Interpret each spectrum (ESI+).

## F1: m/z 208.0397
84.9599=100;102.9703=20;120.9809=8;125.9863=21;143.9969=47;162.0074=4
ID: Probably not a sample metabolite as such: calcium adduct ion, CaC7H10N3O2+. (p = 0.80). RT = 8.4 min

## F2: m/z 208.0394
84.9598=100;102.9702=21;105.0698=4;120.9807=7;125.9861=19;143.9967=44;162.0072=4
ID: Probably not a sample metabolite as such: calcium adduct ion, CaC7H10N3O2+. (p = 0.80). RT = 8.7 min

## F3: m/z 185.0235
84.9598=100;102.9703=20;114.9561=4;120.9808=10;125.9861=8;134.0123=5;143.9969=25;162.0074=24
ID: Probably not a sample metabolite as such: calcium adduct ion, CaC5H9N2O3+. (p = 0.93). RT = 8.4 min

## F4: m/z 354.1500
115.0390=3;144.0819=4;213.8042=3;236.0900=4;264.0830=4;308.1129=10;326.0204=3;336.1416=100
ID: Tentative formulas, best first: C12H24N3O9+ 0.32. RT = 9.0 min

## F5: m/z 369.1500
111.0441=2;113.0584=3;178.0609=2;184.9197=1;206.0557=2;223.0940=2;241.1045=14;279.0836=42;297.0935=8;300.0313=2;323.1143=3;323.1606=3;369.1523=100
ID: C16H26NaO8+; most likely C16H26O8 as [M+Na]+. No structure assigned. This scan alone may not settle the call. (p = 0.80). RT = 8.3 min.
Peak assignments: 369.1523: C16H26NaO8+ (precursor); 297.0935: C12H18NaO7+ (loss of C4H8O); 279.0836: C12H16NaO6+ (loss of C4H10O2); 241.1045: C10H18NaO5+; 111.0441: C6H7O2+
Chance of each structure for C16H26O8 [M+Na]+: 6-[4-(5-carboxypentanoyloxy)butoxy]-6-oxohexanoic acid, O=C(O)CCCCC(=O)OCCCCOC(=O)CCCCC(=O)O: 13%; other: 87%

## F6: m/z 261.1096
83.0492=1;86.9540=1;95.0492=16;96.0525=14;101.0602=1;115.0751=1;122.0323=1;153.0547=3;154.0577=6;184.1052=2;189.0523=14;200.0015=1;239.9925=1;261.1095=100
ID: Tentative composition C13H18NaO4+. (p = 0.64). RT = 8.7 min.
Peak assignments: 261.1095: C13H18NaO4+ (precursor); 189.0523: C9H10NaO3+ (loss of C4H8O); 153.0547: C8H9O3+; 115.0751: C6H11O2+; 101.0602: C5H9O2+; 95.0492: C6H7O+; 83.0492: C5H7O+
Chance of each structure for C13H18O4 [M+Na]+: 2-(3,4-dimethoxyphenyl)-4-methyl-1,3-dioxane, COc1ccc(C2OCCC(C)O2)cc1OC: 12%; other: 88%

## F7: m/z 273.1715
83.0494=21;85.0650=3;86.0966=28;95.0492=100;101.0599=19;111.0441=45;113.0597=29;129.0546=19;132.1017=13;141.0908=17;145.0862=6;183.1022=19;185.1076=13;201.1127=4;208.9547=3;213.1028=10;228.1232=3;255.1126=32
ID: Small ions: 145.0862 C7H13O3+, 129.0546 C6H9O3+, 113.0597 C6H9O2+, 111.0441 C6H7O2+, 101.0599 C5H9O2+, 95.0492 C6H7O+, 86.0966 C5H12N+, 83.0494 C5H7O+. RT = 8.3 min

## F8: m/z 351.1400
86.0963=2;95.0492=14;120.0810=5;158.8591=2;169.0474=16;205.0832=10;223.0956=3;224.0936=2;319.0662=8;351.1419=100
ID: Neutral losses: C6H10O4 to 205.0832. Small ions: 120.0810 C8H10N+, 95.0492 C6H7O+, 86.0963 C5H12N+. RT = 8.5 min

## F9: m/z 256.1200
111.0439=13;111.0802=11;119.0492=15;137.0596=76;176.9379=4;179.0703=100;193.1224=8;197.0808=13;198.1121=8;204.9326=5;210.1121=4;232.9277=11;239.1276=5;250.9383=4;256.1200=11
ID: Tentative composition C12H18NO5+. (p = 0.69). RT = 8.6 min.
Peak assignments: 256.1200: C12H18NO5+ (precursor); 198.1121: C10H16NO3+ (loss of C2H2O2); 197.0808: C10H13O4+ (loss of C2H5NO); 179.0703: C10H11O3+ (loss of C2H7NO2); 137.0596: C8H9O2+; 119.0492: C8H7O+; 111.0802: C7H11O+; 111.0439: C6H7O2+

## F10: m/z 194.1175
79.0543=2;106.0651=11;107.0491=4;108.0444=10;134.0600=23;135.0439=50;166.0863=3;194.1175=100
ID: Ion formula C11H16NO2+; adduct and structure open. (p = 1.00). RT = 8.7 min.
Peak assignments: 194.1175: C11H16NO2+ (precursor); 166.0863: C9H12NO2+ (loss of C2H4); 135.0439: C8H7O2+ (loss of C3H9N); 134.0600: C8H8NO+ (loss of C3H8O); 108.0444: C6H6NO+ (loss of C5H10O); 107.0491: C7H7O+ (loss of C4H9NO); 106.0651: C7H8N+ (loss of C4H8O2); 79.0543: C6H7+
Chance of each structure for C11H17NO3 [M+H-H2O]+: isoproterenol, CC(C)NCC(O)c1ccc(O)c(O)c1: 30%; other: 70%

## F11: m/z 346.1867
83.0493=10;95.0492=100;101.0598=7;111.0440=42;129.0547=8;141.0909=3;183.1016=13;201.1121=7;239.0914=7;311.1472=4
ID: C16H28NO7+; most likely C16H24O7 as [M+NH4]+. No structure assigned. (p = 0.76). RT = 8.6 min.
Peak assignments: 201.1121: C10H17O4+; 183.1016: C10H15O3+; 129.0547: C6H9O3+; 111.0440: C6H7O2+; 101.0598: C5H9O2+; 95.0492: C6H7O+; 83.0493: C5H7O+

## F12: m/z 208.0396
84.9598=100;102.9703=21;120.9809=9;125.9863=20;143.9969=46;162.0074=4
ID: Probably not a sample metabolite as such: calcium adduct ion, CaC7H10N3O2+. (p = 0.80). RT = 8.3 min

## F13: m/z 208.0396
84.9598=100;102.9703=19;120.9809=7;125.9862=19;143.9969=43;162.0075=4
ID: Probably not a sample metabolite as such: calcium adduct ion, CaC7H10N3O2+. (p = 0.80). RT = 8.5 min

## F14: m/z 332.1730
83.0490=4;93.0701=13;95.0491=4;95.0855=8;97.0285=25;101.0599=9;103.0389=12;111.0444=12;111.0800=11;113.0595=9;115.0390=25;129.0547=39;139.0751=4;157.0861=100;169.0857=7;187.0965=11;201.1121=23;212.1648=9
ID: Tentative formulas, best first: C14H27N3O4P+ 0.10. Small ions: 157.0861 C8H13O3+, 129.0547 C6H9O3+, 115.0390 C5H7O3+, 111.0444 C6H7O2+, 103.0389 C4H7O3+, 101.0599 C5H9O2+, 97.0285 C5H5O2+, 95.0855 C7H11+, 93.0701 C7H9+. RT = 9.0 min

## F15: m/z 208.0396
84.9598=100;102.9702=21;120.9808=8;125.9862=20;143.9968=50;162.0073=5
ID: Probably not a sample metabolite as such: calcium adduct ion, CaC7H10N3O2+. (p = 0.80). RT = 9.0 min

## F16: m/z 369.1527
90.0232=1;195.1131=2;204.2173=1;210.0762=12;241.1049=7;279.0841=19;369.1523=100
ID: C16H26NaO8+; most likely C16H26O8 as [M+Na]+. No structure assigned. This scan alone may not settle the call. (p = 0.92). RT = 8.4 min.
Peak assignments: 369.1523: C16H26NaO8+ (precursor); 279.0841: C12H16NaO6+ (loss of C4H10O2); 241.1049: C10H18NaO5+
Chance of each structure for C16H26O8 [M+Na]+: 6-[4-(5-carboxypentanoyloxy)butoxy]-6-oxohexanoic acid, O=C(O)CCCCC(=O)OCCCCOC(=O)CCCCC(=O)O: 17%; other: 83%

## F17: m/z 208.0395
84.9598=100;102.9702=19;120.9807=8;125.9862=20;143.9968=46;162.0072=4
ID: Probably not a sample metabolite as such: calcium adduct ion, CaC7H10N3O2+. (p = 0.80). RT = 8.9 min

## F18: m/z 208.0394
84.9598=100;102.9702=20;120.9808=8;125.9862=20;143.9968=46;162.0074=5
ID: Probably not a sample metabolite as such: calcium adduct ion, CaC7H10N3O2+. (p = 0.80). RT = 8.8 min

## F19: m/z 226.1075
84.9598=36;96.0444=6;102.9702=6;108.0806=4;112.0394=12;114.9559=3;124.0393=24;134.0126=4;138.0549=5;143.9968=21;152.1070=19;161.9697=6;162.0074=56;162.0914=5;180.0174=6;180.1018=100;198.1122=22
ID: C11H16NO4+; most likely C11H15NO4 as [M+H]+. No structure assigned. Class: Carboxylic acids and derivatives. (p = 0.89). RT = 8.8 min.
Peak assignments: 198.1122: C10H16NO3+ (loss of CO); 180.1018: C10H14NO2+ (loss of CH2O2); 162.0914: C10H12NO+ (loss of CH2O2 + H2O); 152.1070: C9H14NO+ (loss of C2H2O3); 138.0549: C7H8NO2+ (loss of C4H8O2); 124.0393: C6H6NO2+; 112.0394: C5H6NO2+; 96.0444: C5H6NO+
Chance of each structure for C11H15NO4 [M+H]+: CC(C)CC(C(=O)O)N(C=O)c1ccco1 (in silico): 15%; other: 85%

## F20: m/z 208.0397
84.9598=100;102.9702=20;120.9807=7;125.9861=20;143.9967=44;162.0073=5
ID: Probably not a sample metabolite as such: calcium adduct ion, CaC7H10N3O2+. (p = 0.80). RT = 8.6 min

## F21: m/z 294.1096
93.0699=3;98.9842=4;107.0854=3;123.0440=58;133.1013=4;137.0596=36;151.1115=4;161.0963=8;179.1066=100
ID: Tentative formulas, best first: C11H21NO6P+ 0.67; C13H16N3O5+ 0.10. The first would be C11H20NO6P as [M+H]+. If C11H21NO6P+: peaks explained: 161.0963 C11H13O+, 137.0596 C8H9O2+, 123.0440 C7H7O2+. RT = 8.9 min

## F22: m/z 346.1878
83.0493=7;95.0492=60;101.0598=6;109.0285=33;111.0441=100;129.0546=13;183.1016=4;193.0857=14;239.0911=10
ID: C16H28NO7+; most likely C16H24O7 as [M+NH4]+. No structure assigned. (p = 0.75). RT = 8.4 min.
Peak assignments: 183.1016: C10H15O3+; 129.0546: C6H9O3+; 111.0441: C6H7O2+; 109.0285: C6H5O2+; 101.0598: C5H9O2+; 95.0492: C6H7O+; 83.0493: C5H7O+

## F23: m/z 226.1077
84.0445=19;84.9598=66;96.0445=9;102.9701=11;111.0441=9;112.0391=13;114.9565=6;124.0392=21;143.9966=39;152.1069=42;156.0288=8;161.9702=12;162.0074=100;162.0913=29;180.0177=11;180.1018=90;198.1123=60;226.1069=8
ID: C11H16NO4+; most likely C11H15NO4 as [M+H]+. No structure assigned. Class: Carboxylic acids and derivatives. (p = 0.89). RT = 8.6 min.
Peak assignments: 226.1069: C11H16NO4+ (precursor); 198.1123: C10H16NO3+ (loss of CO); 180.1018: C10H14NO2+ (loss of CH2O2); 162.0913: C10H12NO+ (loss of CH2O2 + H2O); 156.0288: C6H6NO4+ (loss of C5H10); 152.1069: C9H14NO+ (loss of C2H2O3); 124.0392: C6H6NO2+; 112.0391: C5H6NO2+; 111.0441: C6H7O2+; 96.0445: C5H6NO+; 84.0445: C4H6NO+
Chance of each structure for C11H15NO4 [M+H]+: CC(C)CC(C(=O)O)N(C=O)c1ccco1 (in silico): 15%; other: 85%

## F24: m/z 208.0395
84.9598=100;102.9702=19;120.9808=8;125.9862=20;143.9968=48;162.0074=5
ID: Probably not a sample metabolite as such: calcium adduct ion, CaC7H10N3O2+. (p = 0.80). RT = 8.6 min

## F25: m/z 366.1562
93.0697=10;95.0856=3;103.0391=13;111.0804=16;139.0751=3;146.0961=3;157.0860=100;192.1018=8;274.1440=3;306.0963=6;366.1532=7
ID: Tentative formulas, best first: C18H24NO7+ 0.26. Small ions: 157.0860 C8H13O3+, 111.0804 C7H11O+, 103.0391 C4H7O3+, 93.0697 C7H9+. RT = 8.7 min

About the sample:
Source: Serratia plymuthica
Acquired on: Q-Exactive
Preparation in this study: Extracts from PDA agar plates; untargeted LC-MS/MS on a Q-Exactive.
Medium: PDA agar
Treatment: monoculture
Study: Fusarium - Serratia Interaction
